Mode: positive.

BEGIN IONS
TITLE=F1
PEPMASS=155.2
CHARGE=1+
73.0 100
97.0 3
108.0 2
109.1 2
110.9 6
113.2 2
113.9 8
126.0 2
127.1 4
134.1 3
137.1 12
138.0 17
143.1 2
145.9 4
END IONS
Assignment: Best ion formula, uncertain: C9H19N2+. The call may need more than this one scan. tR 19.2 min. CE 35.

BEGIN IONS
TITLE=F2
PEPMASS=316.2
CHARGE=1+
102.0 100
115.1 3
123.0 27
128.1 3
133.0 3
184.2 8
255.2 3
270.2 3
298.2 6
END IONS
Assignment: Best ion formula, uncertain: C16H30NO5+. The call may need more than this one scan. tR 19.4 min. CE 35.

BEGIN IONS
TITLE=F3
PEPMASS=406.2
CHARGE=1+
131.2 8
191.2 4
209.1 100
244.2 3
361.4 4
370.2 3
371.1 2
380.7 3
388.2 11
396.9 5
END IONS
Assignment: Best ion formula, uncertain: C18H32NO9+. The call may need more than this one scan. tR 19.3 min. CE 35.

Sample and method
Listed for the study as a whole: Medicago truncatula, blank sample
Mass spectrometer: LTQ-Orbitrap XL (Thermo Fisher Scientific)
Run details: organism: Medicago truncatula; treatment: 13C-labeled; cultivar: Jemalong A17; tissue: shoot
Data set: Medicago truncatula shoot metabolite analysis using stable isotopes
